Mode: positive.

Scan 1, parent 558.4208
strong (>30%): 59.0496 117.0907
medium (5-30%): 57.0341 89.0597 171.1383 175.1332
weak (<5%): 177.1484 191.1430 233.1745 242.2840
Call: Likely PPG (9), CC(O)COC(C)COC(C)COC(C)COC(C)COC(C)COC(C)COC(C)COC(C)CO or a close isomer (C27H56O10, [M+NH4]+). Confidence 0.90. Elutes at 2.5 min.
Candidates for C27H56O10 [M+NH4]+, with the chance of each: PPG (9), CC(O)COC(C)COC(C)COC(C)COC(C)COC(C)COC(C)COC(C)COC(C)CO, p=0.31 | none of these, p=0.69

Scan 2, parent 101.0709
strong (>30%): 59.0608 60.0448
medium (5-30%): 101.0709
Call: Assigned ions: 60.0448 C2H6NO+, 59.0608 C2H7N2+. Ion formula probably C4H9N2O+. Confidence 0.88. Elutes at 2.5 min.

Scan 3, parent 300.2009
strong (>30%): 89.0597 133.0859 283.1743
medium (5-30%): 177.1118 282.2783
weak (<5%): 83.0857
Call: Assigned ions: 283.1743 C12H27O7+, 133.0859 C6H13O3+, 89.0597 C4H9O2+. Tentatively Hexaethylene glycol, OCCOCCOCCOCCOCCOCCO (C12H26O7, [M+NH4]+). Confidence 0.59. Elutes at 2.5 min.
Candidates for C12H26O7 [M+NH4]+, with the chance of each: Hexaethylene glycol, OCCOCCOCCOCCOCCOCCO, p=0.59 | none of these, p=0.41

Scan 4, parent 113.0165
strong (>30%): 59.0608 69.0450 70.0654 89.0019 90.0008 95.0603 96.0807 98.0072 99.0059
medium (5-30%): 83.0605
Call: No confident match or formula. Elutes at 2.5 min.

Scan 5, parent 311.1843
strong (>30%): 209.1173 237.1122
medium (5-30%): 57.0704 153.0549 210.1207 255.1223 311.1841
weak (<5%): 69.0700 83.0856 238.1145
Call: C17H27O5+; most likely C17H26O5 as [M+H]+. No structure assigned. Confidence 0.81. Elutes at 2.5 min.

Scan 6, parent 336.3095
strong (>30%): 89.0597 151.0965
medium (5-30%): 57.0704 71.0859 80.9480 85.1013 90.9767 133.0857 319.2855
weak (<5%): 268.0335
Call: Likely Triethylene Glycol Monododecyl Ether, CCCCCCCCCCCCOCCOCCOCCO or a close isomer (C18H38O4, [M+NH4]+). Confidence 0.77. Elutes at 2.5 min.
Candidates for C18H38O4 [M+NH4]+, with the chance of each: Triethylene Glycol Monododecyl Ether, CCCCCCCCCCCCOCCOCCOCCO, p=0.77 | 2-[2-[2-(10-methylundecoxy)ethoxy]ethoxy]ethanol, CC(C)CCCCCCCCCOCCOCCOCCO, p=0.03 | none of these, p=0.20

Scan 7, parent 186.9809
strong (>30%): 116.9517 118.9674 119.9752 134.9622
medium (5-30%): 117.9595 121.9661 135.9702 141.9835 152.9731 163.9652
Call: Likely inorganic or metal-containing ion. Confidence 0.80. Elutes at 2.5 min.

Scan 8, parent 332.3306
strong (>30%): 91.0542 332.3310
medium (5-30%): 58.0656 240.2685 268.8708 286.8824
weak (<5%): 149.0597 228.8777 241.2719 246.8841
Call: Peaks explained: 240.2685 C16H34N+, 91.0542 C7H7+, 58.0656 C3H8N+. Likely Benzyl-dimethyl-tetradecylammonium, CCCCCCCCCCCCCC[N+](C)(C)Cc1ccccc1 or a close isomer (C23H42N, [M]+). Confidence 0.86. Elutes at 2.5 min.
Candidates for C23H42N [M]+, with the chance of each: Benzyl-dimethyl-tetradecylammonium, CCCCCCCCCCCCCC[N+](C)(C)Cc1ccccc1, p=0.86 | none of these, p=0.14

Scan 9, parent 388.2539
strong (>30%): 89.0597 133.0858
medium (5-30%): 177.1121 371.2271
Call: Main product ions: 371.2271 C16H35O9+, 177.1121 C8H17O4+, 133.0858 C6H13O3+, 89.0597 C4H9O2+. Tentatively Octaethylene glycol, OCCOCCOCCOCCOCCOCCOCCOCCO (C16H34O9, [M+NH4]+). Class: Organooxygen compounds. Confidence 0.63. Elutes at 2.5 min.
Candidates for C16H34O9 [M+NH4]+, with the chance of each: Octaethylene glycol, OCCOCCOCCOCCOCCOCCOCCOCCO, p=0.63 | none of these, p=0.37

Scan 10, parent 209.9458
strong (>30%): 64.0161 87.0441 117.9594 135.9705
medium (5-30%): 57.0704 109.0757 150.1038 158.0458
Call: Not annotated. Elutes at 2.6 min.

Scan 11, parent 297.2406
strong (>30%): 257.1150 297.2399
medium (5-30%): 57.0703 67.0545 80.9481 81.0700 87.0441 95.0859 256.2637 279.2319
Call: Not annotated. Elutes at 2.6 min.

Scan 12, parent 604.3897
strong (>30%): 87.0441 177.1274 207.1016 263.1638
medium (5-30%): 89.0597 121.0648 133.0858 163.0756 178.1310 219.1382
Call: No annotation. Elutes at 2.6 min.

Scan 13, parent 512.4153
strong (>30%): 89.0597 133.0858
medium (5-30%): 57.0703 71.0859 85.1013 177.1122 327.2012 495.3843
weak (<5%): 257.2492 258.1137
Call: Tentatively Dodecylheptaglycol, CCCCCCCCCCCCOCCOCCOCCOCCOCCOCCOCCO or a related isomer (C26H54O8, [M+NH4]+). Class: Organooxygen compounds. Confidence 0.52. Elutes at 2.6 min.
Candidates for C26H54O8 [M+NH4]+, with the chance of each: Dodecylheptaglycol, CCCCCCCCCCCCOCCOCCOCCOCCOCCOCCOCCO, p=0.52 | none of these, p=0.48

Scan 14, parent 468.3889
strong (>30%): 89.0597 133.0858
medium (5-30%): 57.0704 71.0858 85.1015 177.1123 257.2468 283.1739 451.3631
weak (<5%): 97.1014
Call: Fragment formulas: 451.3631 C24H51O7+, 283.1739 C12H27O7+, 257.2468 C16H33O2+, 85.1015 C6H13+, 71.0858 C5H11+, 57.0704 C4H9+. Tentatively Hexaethylene glycol monododecyl ether, CCCCCCCCCCCCOCCOCCOCCOCCOCCOCCO or a related isomer (C24H50O7, [M+NH4]+). Class: Organooxygen compounds. Confidence 0.53. Elutes at 2.6 min.
Candidates for C24H50O7 [M+NH4]+, with the chance of each: Hexaethylene glycol monododecyl ether, CCCCCCCCCCCCOCCOCCOCCOCCOCCOCCO, p=0.34 | none of these, p=0.66

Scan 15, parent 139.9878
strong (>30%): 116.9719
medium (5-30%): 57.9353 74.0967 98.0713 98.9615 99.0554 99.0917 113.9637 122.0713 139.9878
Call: Probably not a sample metabolite as such: nickel adduct ion, NiC4H6N2+. Confidence 0.60. Elutes at 2.6 min.

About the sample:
Acquired on: Q Exactive
Study design: NIST SRM 1950 human serum was extracted and serially diluted to benchmark feature-based molecular networking. Dilution factors were run in triplicate with control samples, blanks, QCs and washes.
Sample metadata: method: C18 Polar column, Q Exactive, LC-MS/MS; run type: blank
Study: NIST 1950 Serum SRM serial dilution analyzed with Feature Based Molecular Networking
